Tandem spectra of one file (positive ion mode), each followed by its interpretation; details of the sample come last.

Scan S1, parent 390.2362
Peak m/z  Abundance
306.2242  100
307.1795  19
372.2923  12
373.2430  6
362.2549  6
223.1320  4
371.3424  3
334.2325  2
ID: Composition C21H32N3O4+; not identified further. This scan alone may not settle the call. Some main peaks are unassigned, so the spectrum may be mixed. Observed at 7.2 min.

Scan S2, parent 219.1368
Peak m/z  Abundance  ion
219.1368  100  precursor
149.0593  12  C9H9O2+ (C5H10 lost)
192.1015  7
201.1269  6  C14H17O+ (H2O lost)
173.0955  4  C12H13O+ (C2H6O lost)
135.0801  3  C9H11O+ (C5H8O lost)
191.0698  3
191.1063  2  C12H15O2+ (C2H4 lost)
210.1121  2
175.1112  1  C12H15O+ (C2H4O lost)
ID: Likely formula C14H18O2 ([M+H]+, ion C14H19O2+). Confidence 0.88. Observed at 7.6 min.

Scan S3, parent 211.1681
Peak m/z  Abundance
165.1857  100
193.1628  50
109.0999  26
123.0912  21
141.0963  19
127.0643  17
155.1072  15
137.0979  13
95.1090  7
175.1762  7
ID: Best ion formula, uncertain: C13H23O2+. Some main peaks are unassigned, so the spectrum may be mixed. Observed at 8.0 min.

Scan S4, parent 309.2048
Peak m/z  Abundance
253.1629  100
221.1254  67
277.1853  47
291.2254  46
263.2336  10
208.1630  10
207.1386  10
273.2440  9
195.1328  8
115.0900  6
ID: Composition C18H29O4+; not identified further. This scan alone may not settle the call. Some main peaks are unassigned, so the spectrum may be mixed. Observed at 8.6 min.

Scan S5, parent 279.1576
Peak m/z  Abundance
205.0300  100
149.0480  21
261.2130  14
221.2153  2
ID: Composition C16H23O4+; not identified further. This scan alone may not settle the call. Some main peaks are unassigned, so the spectrum may be mixed. Observed at 7.3 min.

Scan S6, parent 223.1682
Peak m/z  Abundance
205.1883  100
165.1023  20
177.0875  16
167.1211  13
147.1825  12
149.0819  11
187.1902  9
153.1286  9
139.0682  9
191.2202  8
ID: Best ion formula, uncertain: C14H23O2+. This scan alone may not settle the call. Some main peaks are unassigned, so the spectrum may be mixed. Observed at 7.7 min.

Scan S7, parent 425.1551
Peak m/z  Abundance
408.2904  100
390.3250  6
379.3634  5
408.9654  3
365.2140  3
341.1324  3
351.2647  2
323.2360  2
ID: Best ion formula, uncertain: C22H26NaO7+. This ion alone may not settle the call. Some main peaks are unassigned, so the spectrum may be mixed. Observed at 6.9 min.

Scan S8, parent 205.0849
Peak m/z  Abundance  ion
177.1268  100
177.0905  68  C11H13O2+ (CO lost)
205.0855  55  precursor
135.0800  51  C9H11O+ (C3H2O2 lost)
149.0592  28  C9H9O2+ (C3H4O lost)
149.0955  25  C10H13O+ (C2O2 lost)
187.1109  23
159.0799  17  C11H11O+ (CH2O2 lost)
107.0486  16  C7H7O+ (C5H6O2 lost)
163.1110  14
ID: Best ion formula, uncertain: C12H13O3+. Confidence 0.71. Observed at 7.9 min.

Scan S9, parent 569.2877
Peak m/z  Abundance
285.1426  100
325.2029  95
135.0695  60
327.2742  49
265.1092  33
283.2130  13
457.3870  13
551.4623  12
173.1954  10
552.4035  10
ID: Best ion formula, uncertain: C36H41O6+. This scan alone may not settle the call. Some main peaks are unassigned, so the spectrum may be mixed. Observed at 7.9 min.

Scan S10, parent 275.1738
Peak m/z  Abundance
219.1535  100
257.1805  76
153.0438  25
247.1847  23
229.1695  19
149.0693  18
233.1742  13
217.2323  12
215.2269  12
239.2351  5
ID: Best ion formula, uncertain: C16H23N2O2+. This scan alone may not settle the call. Observed at 7.1 min.

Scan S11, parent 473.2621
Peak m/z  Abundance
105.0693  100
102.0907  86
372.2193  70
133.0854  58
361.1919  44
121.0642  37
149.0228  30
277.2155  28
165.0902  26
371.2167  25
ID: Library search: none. Formula candidates: C26H37N2O6+ (score 0.21, explains 76%). Low-mass fragments fit 133.0854 C6H13O3+, 121.0642 C8H9O+, 105.0693 C8H9+, 102.0907 C5H12NO+. Observed at 8.9 min.

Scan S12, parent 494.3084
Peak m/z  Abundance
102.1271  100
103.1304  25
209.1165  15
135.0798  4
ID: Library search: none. Formula candidates: C27H44NO7+ (score 0.70, explains 65%). If C27H44NO7+: fragments: 209.1165 C12H17O3+, 135.0798 C9H11O+, 102.1271 C6H16N+. Observed at 8.7 min.

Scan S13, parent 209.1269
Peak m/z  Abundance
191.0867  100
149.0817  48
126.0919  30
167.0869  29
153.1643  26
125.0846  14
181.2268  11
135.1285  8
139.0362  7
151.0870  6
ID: Best ion formula, uncertain: C11H17N2O2+. This scan alone may not settle the call. Some main peaks are unassigned, so the spectrum may be mixed. Observed at 8.3 min.

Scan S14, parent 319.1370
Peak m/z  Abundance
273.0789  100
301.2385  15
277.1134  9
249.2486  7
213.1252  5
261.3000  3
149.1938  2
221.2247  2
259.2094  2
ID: Best ion formula, uncertain: C14H23O8+. This scan alone may not settle the call. Some main peaks are unassigned, so the spectrum may be mixed. Observed at 7.3 min.

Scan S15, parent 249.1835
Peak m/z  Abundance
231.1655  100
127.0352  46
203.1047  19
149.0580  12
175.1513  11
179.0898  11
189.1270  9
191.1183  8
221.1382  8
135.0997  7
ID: Best ion formula, uncertain: C16H25O2+. This scan alone may not settle the call. Some main peaks are unassigned, so the spectrum may be mixed. Observed at 7.1 min.

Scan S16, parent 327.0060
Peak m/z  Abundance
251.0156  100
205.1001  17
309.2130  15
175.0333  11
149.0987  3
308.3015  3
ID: Best ion formula, uncertain: C9H19Cl3O4P+. This scan alone may not settle the call. Observed at 8.1 min.

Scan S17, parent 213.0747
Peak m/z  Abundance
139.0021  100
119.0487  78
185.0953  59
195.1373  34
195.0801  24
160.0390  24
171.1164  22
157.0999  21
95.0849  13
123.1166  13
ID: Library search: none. No formula scored well. Low-mass fragments fit 95.0849 C7H11+. Observed at 7.4 min.

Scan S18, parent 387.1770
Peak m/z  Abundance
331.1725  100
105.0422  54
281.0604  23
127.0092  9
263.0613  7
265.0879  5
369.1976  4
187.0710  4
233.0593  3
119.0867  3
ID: Best ion formula, uncertain: C22H27O6+. This scan alone may not settle the call. Some main peaks are unassigned, so the spectrum may be mixed. Observed at 7.7 min.

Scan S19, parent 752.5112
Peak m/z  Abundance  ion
133.0854  100  C6H13O3+
277.2153  59  C18H29O2+
278.2185  45
233.1892  44  C16H25O+
234.1925  31
177.1115  23  C8H17O4+
165.0905  19  C10H13O2+
121.0643  19  C8H9O+
134.0888  16
147.0800  15  C10H11O+
ID: [M+NH4]+ of C38H70O13; a weak lead is CC(C)(C)CC(C)(C)c1ccc(OCCOCCOCCOCCOCCOCCOCCOCCOCCOCCOCCOCCO)cc1 or something close to it. Confidence 0.52. Observed at 8.8 min.
Chance of each structure for C38H70O13 [M+NH4]+: 34% CC(C)(C)CC(C)(C)c1ccc(OCCOCCOCCOCCOCCOCCOCCOCCOCCOCCOCCOCCO)cc1; 12% CCCCCCCCc1ccc(OCCOCCOCCOCCOCCOCCOCCOCCOCCOCCOCCOCCO)cc1; 54% something else

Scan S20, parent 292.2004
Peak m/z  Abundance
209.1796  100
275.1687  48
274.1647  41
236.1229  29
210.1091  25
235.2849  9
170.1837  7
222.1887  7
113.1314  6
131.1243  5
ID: Composition C16H26N3O2+; not identified further. This scan alone may not settle the call. Observed at 8.0 min.

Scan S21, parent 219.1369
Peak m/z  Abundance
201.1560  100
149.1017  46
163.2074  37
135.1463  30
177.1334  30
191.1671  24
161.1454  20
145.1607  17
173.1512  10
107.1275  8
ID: Best ion formula, uncertain: C14H19O2+. This scan alone may not settle the call. Some main peaks are unassigned, so the spectrum may be mixed. Observed at 8.7 min.

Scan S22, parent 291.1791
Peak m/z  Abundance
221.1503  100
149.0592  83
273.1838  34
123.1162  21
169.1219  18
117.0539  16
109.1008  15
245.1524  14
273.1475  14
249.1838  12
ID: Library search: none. No formula scored well. Low-mass fragments fit 169.1219 C10H17O2+, 123.1162 C9H15+, 117.0539 C5H9O3+, 109.1008 C8H13+. Observed at 8.0 min.

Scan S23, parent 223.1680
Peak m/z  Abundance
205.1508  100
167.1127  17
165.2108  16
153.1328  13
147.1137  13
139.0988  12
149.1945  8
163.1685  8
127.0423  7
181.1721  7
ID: Best ion formula, uncertain: C14H23O2+. This scan alone may not settle the call. Some main peaks are unassigned, so the spectrum may be mixed. Observed at 8.8 min.

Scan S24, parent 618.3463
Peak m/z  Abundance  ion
201.1115  100  C10H17O4+
129.0541  33  C6H9O3+
183.1009  31  C10H15O3+
111.0435  27  C6H7O2+
401.2155  23  C20H33O8+
255.1583  17  C14H23O4+
329.1582  12  C16H25O7+
311.1479  7  C16H23O6+
101.0591  7  C5H9O2+
383.2050  6  C20H31O7+
ID: Likely (AA-BD)3 cyclic, O=C1CCCCC(=O)OCCCCOC(=O)CCCCC(=O)OCCCCOC(=O)CCCCC(=O)OCCCCO1 (C30H48O12, [M+NH4]+). Class: Carboxylic acids and derivatives. Confidence 0.82. Observed at 7.1 min.
Chance of each structure for C30H48O12 [M+NH4]+: 82% (AA-BD)3 cyclic, O=C1CCCCC(=O)OCCCCOC(=O)CCCCC(=O)OCCCCOC(=O)CCCCC(=O)OCCCCO1; 18% something else

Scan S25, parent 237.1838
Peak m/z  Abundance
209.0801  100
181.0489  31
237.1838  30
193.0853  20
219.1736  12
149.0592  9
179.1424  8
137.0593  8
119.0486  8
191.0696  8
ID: Likely formula C15H24O2 ([M+H]+, ion C15H25O2+). Some main peaks are unassigned, so the spectrum may be mixed. Observed at 7.8 min.

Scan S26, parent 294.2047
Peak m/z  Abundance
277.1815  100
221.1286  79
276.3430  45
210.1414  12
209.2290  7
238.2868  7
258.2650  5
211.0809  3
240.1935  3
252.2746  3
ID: Best ion formula, uncertain: C17H28NO3+. This scan alone may not settle the call. Observed at 7.1 min.

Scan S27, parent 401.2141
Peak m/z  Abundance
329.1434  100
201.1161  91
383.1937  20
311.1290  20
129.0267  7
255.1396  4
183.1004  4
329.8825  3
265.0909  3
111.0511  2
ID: Composition C20H33O8+; not identified further. This scan alone may not settle the call. Some main peaks are unassigned, so the spectrum may be mixed. Observed at 7.4 min.

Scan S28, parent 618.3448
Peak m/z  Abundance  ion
201.1114  100  C10H17O4+
183.1008  32  C10H15O3+
129.0541  30  C6H9O3+
111.0435  26  C6H7O2+
401.2153  23  C20H33O8+
255.1581  17  C14H23O4+
329.1580  12  C16H25O7+
101.0590  7  C5H9O2+
242.2831  6  C16H36N+
311.1476  6  C16H23O6+
ID: Likely (AA-BD)3 cyclic, O=C1CCCCC(=O)OCCCCOC(=O)CCCCC(=O)OCCCCOC(=O)CCCCC(=O)OCCCCO1 (C30H48O12, [M+NH4]+). Confidence 0.82. Observed at 8.2 min.
Chance of each structure for C30H48O12 [M+NH4]+: 82% (AA-BD)3 cyclic, O=C1CCCCC(=O)OCCCCOC(=O)CCCCC(=O)OCCCCOC(=O)CCCCC(=O)OCCCCO1; 18% something else

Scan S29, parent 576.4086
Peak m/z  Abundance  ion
133.0854  100  C6H13O3+
277.2153  97  C18H29O2+
233.1892  48  C16H25O+
165.0905  41  C10H13O2+
177.1115  30  C8H17O4+
121.0643  24  C8H9O+
209.1165  18  C12H17O3+
447.2570  14  C22H39O9+ (C8H19N lost)
147.0800  13  C10H11O+
321.2415  12
ID: Tentatively Anapoe-X-114, CC(C)(C)CC(C)(C)c1ccc(OCCOCCOCCOCCOCCOCCOCCOCCO)cc1 (C30H54O9, [M+NH4]+). Confidence 0.61. Observed at 8.8 min.
Chance of each structure for C30H54O9 [M+NH4]+: 61% Anapoe-X-114, CC(C)(C)CC(C)(C)c1ccc(OCCOCCOCCOCCOCCOCCOCCOCCO)cc1; 39% something else

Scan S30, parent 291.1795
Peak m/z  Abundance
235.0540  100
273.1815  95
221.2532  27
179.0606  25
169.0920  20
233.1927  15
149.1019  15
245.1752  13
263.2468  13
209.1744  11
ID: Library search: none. No formula scored well. Precursor loses CH2O2 to 245.1752. Observed at 7.0 min.

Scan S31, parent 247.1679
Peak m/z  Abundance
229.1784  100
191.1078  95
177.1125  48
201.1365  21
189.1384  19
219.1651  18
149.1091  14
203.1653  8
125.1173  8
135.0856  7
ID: Composition C16H23O2+; not identified further. This scan alone may not settle the call. Some main peaks are unassigned, so the spectrum may be mixed. Observed at 8.4 min.

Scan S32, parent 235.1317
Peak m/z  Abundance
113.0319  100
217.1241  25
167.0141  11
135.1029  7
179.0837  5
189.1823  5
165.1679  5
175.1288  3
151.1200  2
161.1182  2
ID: Composition C14H19O3+; not identified further. This scan alone may not settle the call. Some main peaks are unassigned, so the spectrum may be mixed. Observed at 7.5 min.

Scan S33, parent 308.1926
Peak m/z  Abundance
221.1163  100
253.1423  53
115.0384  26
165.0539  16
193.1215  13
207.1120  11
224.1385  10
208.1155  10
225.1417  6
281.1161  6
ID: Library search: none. No formula scored well. Low-mass fragments fit 115.0384 C5H7O3+. Observed at 7.0 min.

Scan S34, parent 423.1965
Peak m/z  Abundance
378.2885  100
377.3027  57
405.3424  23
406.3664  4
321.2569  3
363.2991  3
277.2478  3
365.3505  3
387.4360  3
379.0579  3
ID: Composition C20H32NaO8+; not identified further. This ion alone may not settle the call. Some main peaks are unassigned, so the spectrum may be mixed. Observed at 7.5 min.

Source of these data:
Organism: Homo sapiens
Mass spectrometer: LTQ Orbitrap Velos
Preparation in this study: MPLEx chloroform/methanol extraction, lipid (organic) phase analysed by LC-MS/MS on LTQ Orbitrap Velos, HSS T3 column, positive mode.
Treatment: icMERS-CoV infection
Extract: MPLEx chloroform phase (lipids)
Time: 36 h
Material: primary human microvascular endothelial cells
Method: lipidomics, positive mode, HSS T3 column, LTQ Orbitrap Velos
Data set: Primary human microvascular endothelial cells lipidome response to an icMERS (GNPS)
